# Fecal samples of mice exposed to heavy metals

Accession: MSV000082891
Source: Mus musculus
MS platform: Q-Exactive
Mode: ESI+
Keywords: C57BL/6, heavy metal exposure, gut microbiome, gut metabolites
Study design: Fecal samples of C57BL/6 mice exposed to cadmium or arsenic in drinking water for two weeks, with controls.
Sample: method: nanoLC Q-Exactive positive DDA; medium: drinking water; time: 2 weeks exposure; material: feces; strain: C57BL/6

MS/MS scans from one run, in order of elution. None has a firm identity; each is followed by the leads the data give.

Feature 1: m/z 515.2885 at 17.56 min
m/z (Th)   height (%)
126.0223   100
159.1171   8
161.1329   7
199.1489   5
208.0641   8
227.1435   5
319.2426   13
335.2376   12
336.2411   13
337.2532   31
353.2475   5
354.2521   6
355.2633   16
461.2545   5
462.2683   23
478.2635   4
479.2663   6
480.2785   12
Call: Tentatively 7-oxo-taurodeoxycholate, CC(CCC(=O)NCCS(=O)(=O)O)C1CCC2C3C(=O)CC4CC(O)CCC4(C)C3CC(O)C12C (C26H43NO7S, [M+H]+). The selected precursor is its M+1 isotope peak.

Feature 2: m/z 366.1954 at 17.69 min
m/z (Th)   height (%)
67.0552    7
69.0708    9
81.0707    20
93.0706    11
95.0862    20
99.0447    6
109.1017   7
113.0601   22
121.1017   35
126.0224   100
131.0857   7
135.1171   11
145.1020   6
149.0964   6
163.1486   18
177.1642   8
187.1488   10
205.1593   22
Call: Best ion formula, uncertain: C16H32NO6S+.
Fragment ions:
- 67.0552: C5H7+
- 69.0708: C5H9+
- 81.0707: C6H9+
- 93.0706: C7H9+
- 95.0862: C7H11+
- 99.0447: C5H7O2+
- 109.1017: C8H13+
- 113.0601: C6H9O2+
- 121.1017: C9H13+
- 126.0224: C2H8NO3S+
- 131.0857: C10H11+
- 135.1171: C10H15+
- 145.1020: C11H13+
- 149.0964: C10H13O+
- 163.1486: C12H19+
- 177.1642: C13H21+
- 187.1488: C14H19+
- 205.1593: C14H21O+

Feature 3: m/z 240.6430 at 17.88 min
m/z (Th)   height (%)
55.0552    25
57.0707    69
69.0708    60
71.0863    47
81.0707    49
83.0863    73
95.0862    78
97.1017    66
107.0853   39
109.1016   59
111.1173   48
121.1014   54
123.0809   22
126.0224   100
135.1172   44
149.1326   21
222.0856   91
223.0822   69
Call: Unknown.
